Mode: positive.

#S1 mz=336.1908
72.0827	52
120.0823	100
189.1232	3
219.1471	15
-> Ion C17H26N3O4+, likely [M+H]+ of C17H25N3O4; structure open. (p = 1.00). RT = 0.7 min.
Fragment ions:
72.0827 = C4H10N+
120.0823 = C8H10N+
Chance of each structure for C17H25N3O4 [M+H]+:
Phe-Val-Ala, CC(NC(=O)C(NC(=O)C(N)Cc1ccccc1)C(C)C)C(=O)O, p=30%
Val-Phe-Ala, CC(NC(=O)C(Cc1ccccc1)NC(=O)C(N)C(C)C)C(=O)O, p=9%
Val-Ala-Phe, CC(NC(=O)C(N)C(C)C)C(=O)NC(Cc1ccccc1)C(=O)O, p=4%
none of these, p=57%

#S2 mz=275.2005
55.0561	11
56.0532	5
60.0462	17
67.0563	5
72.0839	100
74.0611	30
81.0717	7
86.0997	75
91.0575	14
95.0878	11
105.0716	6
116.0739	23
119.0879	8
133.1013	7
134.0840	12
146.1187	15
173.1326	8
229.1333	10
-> Best ion formula, uncertain: C18H27O2+. Another ion of the same compound would help confirm this. Much of the strong signal is not assigned to this ion. RT = 0.8 min

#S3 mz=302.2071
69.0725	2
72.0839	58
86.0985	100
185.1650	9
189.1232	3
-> Tentatively Ile-Val-Ala, CCC(C)C(N)C(=O)NC(C(=O)NC(C)C(=O)O)C(C)C or a related isomer (C14H27N3O4, [M+H]+). (p = 0.51). RT = 0.7 min.
Fragment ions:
86.0985 = C5H12N+
185.1650 = C10H21N2O+
Chance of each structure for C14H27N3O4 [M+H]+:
Ile-Val-Ala, CCC(C)C(N)C(=O)NC(C(=O)NC(C)C(=O)O)C(C)C, p=24%
Val-Ile-Ala, CCC(C)C(NC(=O)C(N)C(C)C)C(=O)NC(C)C(=O)O, p=4%
Leu-Val-Ala, CC(C)CC(N)C(=O)NC(C(=O)NC(C)C(=O)O)C(C)C, p=3%
none of these, p=69%

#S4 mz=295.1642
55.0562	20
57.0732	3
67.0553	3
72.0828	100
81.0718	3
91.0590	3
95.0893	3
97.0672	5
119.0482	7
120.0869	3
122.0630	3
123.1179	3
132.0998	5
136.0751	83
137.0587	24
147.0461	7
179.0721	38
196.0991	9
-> Tentatively COC(=O)C(Cc1ccc(O)cc1)NC(=O)C(N)C(C)C or a related isomer (C15H22N2O4, [M+H]+). Likely class: Carboxylic acids and derivatives. (p = 0.51). RT = 0.7 min.
Fragment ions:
55.0562 = C4H7+
72.0828 = C4H10N+
147.0461 = C9H7O2+
179.0721 = C10H11O3+
196.0991 = C10H14NO3+ (loss of C5H9NO)
Chance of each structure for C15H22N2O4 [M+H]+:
COC(=O)C(Cc1ccc(O)cc1)NC(=O)C(N)C(C)C, p=51%
none of these, p=49%

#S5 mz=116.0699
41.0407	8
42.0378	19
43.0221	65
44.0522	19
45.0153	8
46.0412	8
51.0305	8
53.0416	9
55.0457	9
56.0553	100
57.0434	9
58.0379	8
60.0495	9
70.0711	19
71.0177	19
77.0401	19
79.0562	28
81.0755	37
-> Unknown. RT = 0.8 min

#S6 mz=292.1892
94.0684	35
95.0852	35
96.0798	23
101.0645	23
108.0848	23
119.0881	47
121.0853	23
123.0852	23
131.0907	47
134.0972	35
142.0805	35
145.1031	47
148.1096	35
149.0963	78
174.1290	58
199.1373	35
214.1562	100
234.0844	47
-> Best ion formula, uncertain: C17H26NO3+. (p = 0.59). RT = 0.7 min.
Fragment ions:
95.0852 = C7H11+
119.0881 = C9H11+
121.0853 = C5H13O3+
134.0972 = C9H12N+
145.1031 = C11H13+
149.0963 = C10H13O+
174.1290 = C12H16N+

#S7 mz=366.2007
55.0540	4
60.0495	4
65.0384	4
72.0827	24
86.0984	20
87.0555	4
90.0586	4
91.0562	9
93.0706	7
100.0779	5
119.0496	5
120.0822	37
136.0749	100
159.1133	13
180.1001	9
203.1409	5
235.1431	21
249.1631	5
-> Best ion formula, uncertain: C18H28N3O5+. (p = 0.54). RT = 0.8 min.
Fragment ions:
72.0827 = C4H10N+
86.0984 = C5H12N+
91.0562 = C7H7+
93.0706 = C7H9+
100.0779 = C5H10NO+
119.0496 = C8H7O+
120.0822 = C8H10N+
159.1133 = C7H15N2O2+
180.1001 = C5H14N3O4+
203.1409 = C9H19N2O3+
249.1631 = C14H21N2O2+
Chance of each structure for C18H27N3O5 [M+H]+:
Tyr-Ala-Ile, CCC(C)C(NC(=O)C(C)NC(=O)C(N)Cc1ccc(O)cc1)C(=O)O, p=6%
Ile-Tyr-Ala, CCC(C)C(N)C(=O)NC(Cc1ccc(O)cc1)C(=O)NC(C)C(=O)O, p=5%
Tyr-Ile-Ala, CCC(C)C(NC(=O)C(N)Cc1ccc(O)cc1)C(=O)NC(C)C(=O)O, p=5%
none of these, p=84%

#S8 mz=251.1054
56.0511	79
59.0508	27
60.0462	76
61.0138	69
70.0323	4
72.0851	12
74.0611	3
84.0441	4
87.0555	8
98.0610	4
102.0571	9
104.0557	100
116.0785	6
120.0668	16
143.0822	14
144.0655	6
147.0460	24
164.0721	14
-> By mass alone: 102.0571 C4H8NO2+, 87.0555 C3H7N2O+, 60.0462 C2H6NO+, 59.0508 C3H7O+, 56.0511 C3H6N+. RT = 0.8 min

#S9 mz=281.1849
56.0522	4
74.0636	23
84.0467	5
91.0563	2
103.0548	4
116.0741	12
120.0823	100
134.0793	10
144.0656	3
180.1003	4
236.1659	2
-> Ion C13H26N2NaO3+, likely [M+Na]+ of C13H26N2O3; structure open. Another ion of the same compound would help confirm this. (p = 0.77). RT = 0.7 min.
Fragment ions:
103.0548 = C8H7+
120.0823 = C8H10N+
180.1003 = C8H15NNaO2+

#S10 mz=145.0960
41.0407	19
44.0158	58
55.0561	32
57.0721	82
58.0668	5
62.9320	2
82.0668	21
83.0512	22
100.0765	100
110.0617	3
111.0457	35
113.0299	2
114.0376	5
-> Tentatively Adipamide, NC(=O)CCCCC(N)=O or a related isomer (C6H12N2O2, [M+H]+). Much of the strong signal is not assigned to this ion. RT = 0.7 min

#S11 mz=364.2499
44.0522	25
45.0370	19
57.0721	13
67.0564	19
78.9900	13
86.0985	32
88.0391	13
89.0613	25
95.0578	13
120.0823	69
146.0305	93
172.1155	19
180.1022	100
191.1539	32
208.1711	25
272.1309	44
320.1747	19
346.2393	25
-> By mass alone: 120.0823 C8H10N+, 89.0613 C4H9O2+, 88.0391 C3H6NO2+, 86.0985 C5H12N+. Possible markers: 120.0823 (phenylalanine immonium), 89.0613 (polyethylene glycol unit), 86.0985 (leucine or isoleucine immonium). RT = 0.7 min

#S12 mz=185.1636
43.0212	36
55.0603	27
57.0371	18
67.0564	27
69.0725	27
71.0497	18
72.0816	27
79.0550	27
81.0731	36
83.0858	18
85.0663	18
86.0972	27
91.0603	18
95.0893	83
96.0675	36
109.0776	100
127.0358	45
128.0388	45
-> Best ion formula, uncertain: C10H21N2O+. This spectrum alone may not be enough to confirm it. Much of the strong signal is not assigned to this ion. RT = 0.7 min

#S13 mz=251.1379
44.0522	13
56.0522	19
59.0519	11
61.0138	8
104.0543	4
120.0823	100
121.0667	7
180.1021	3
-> Tentatively COC(=O)C(Cc1ccccc1)NC(=O)C(C)N or a related isomer (C13H18N2O3, [M+H]+). Likely class: Carboxylic acids and derivatives. (p = 0.52). RT = 0.7 min.
Fragment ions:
120.0823 = C8H10N+
121.0667 = C8H9O+
Chance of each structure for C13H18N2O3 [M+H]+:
COC(=O)C(Cc1ccccc1)NC(=O)C(C)N, p=52%
none of these, p=48%

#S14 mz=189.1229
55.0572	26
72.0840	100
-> Best ion formula, uncertain: C8H17N2O3+. This spectrum alone may not be enough to confirm it. Much of the strong signal is not assigned to this ion. RT = 0.8 min

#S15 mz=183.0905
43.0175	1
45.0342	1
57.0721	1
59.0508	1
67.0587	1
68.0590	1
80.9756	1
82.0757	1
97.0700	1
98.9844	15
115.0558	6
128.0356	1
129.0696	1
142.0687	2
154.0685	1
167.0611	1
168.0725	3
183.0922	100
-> Best ion formula, uncertain: C12H11N2+. This spectrum alone may not be enough to confirm it. RT = 0.7 min

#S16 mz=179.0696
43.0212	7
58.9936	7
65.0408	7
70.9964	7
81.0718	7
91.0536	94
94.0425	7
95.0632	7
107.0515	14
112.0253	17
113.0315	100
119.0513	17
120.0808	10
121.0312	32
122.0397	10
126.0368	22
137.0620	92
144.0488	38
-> Neutral losses: C2H2O to 137.0620, C2H4O2 to 119.0513. By mass alone: 81.0718 C6H9+. RT = 0.7 min

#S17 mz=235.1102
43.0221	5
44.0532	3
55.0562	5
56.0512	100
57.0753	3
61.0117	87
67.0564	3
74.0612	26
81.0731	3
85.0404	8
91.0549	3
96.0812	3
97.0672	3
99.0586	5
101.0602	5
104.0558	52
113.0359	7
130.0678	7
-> Ion C9H19N2O3S+, likely [M+H]+ of C9H18N2O3S; structure open. Likely class: Carboxylic acids and derivatives. (p = 0.83). RT = 0.7 min.
Fragment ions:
55.0562 = C4H7+
56.0512 = C3H6N+
61.0117 = C2H5S+
74.0612 = C3H8NO+
85.0404 = C3H5N2O+
101.0602 = C5H9O2+
113.0359 = C4H5N2O2+

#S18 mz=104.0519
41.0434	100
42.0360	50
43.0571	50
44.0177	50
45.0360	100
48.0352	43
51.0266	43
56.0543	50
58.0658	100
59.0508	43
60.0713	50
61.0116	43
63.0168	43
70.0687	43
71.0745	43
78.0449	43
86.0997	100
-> Best ion formula, uncertain: C4H10NS+. May be an in-source fragment. Much of the strong signal is not assigned to this ion. RT = 0.7 min

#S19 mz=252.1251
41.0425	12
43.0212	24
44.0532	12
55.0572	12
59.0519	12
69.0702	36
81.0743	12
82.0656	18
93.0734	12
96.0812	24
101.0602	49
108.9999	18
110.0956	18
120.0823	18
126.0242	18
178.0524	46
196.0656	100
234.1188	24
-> Neutral losses: H2O to 234.1188, C4H8 to 196.0656. By mass alone: 120.0823 C8H10N+, 69.0702 C5H9+. Possible markers: 120.0823 (phenylalanine immonium). RT = 0.7 min

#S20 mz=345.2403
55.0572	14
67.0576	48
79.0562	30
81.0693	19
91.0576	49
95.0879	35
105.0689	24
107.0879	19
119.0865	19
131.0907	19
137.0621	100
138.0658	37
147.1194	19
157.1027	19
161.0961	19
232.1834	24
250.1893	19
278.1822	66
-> Best ion formula, uncertain: C22H33O3+. This spectrum alone may not be enough to confirm it. RT = 0.8 min

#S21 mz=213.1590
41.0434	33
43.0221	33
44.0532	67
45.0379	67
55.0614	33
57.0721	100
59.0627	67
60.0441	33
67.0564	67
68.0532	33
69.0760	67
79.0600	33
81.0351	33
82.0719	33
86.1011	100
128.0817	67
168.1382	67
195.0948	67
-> Best ion formula, uncertain: C11H21N2O2+. Much of the strong signal is not assigned to this ion. RT = 0.7 min

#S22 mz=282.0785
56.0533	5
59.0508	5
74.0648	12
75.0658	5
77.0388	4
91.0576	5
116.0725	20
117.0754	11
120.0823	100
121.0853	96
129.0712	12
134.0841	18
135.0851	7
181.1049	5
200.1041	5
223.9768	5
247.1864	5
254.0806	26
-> Best ion formula, uncertain: C13H16NO4S+. RT = 0.7 min

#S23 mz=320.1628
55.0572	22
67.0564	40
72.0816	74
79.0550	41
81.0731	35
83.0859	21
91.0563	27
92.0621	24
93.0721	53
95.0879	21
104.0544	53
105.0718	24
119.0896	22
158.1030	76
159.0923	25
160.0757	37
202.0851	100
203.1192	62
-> Best ion formula, uncertain: C13H26N3O4S+. This spectrum alone may not be enough to confirm it. (p = 0.72). RT = 0.8 min.
Fragment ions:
72.0816 = C4H10N+
79.0550 = C6H7+
83.0859 = C6H11+
91.0563 = C7H7+
93.0721 = C7H9+
104.0544 = C4H10NS+
105.0718 = C8H9+
119.0896 = C6H15S+
159.0923 = C10H11N2+
160.0757 = C10H10NO+
202.0851 = C7H12N3O4+
203.1192 = C12H15N2O+
Chance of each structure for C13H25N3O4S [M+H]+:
Ile-Gly-Met, CCC(C)C(N)C(=O)NCC(=O)NC(CCSC)C(=O)O, p=31%
none of these, p=69%

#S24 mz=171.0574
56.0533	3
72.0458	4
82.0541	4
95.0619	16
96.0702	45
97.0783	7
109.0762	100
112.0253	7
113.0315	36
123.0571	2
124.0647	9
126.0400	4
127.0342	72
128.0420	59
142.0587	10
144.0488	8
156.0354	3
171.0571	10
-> Formula candidates: C7H11N2OS+ 0.55. Assuming C7H11N2OS+: fragment formulas: 144.0488 C6H10NOS+, 127.0342 C5H7N2S+, 109.0762 C6H9N2+, 97.0783 C5H9N2+, 95.0619 C5H7N2+, 72.0458 C3H6NO+. RT = 0.7 min

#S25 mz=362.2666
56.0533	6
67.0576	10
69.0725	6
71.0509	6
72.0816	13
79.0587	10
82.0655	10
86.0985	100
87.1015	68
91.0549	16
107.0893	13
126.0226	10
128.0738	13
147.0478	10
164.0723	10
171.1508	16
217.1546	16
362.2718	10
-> Best ion formula, uncertain: C22H36NO3+. (p = 0.57). RT = 0.7 min.
Fragment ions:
71.0509 = C4H7O+
72.0816 = C4H10N+
82.0655 = C5H8N+
86.0985 = C5H12N+
91.0549 = C7H7+
164.0723 = C9H10NO2+
362.2718 = precursor

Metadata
Sample origin: Haliotis discus hannai
MS platform: ABI Sciex 5600 TripleTOF
Method: positive ion mode, HILIC
Acclimation: 30 °C for 62 days
Material: hepatopancreas
Treatment: 31 °C acute heat for 3 hours
Sample metadata: chromatography: HILIC; Acquity UPLC BEH Amide (100 x 2.1mm, 1.7µm); heat exposure: group H exposure to 31°C for 3hours
Project: Metabolomics Adaptation of Juvenile Pacific Abalone Haliotis discus hannai to Heat Stress
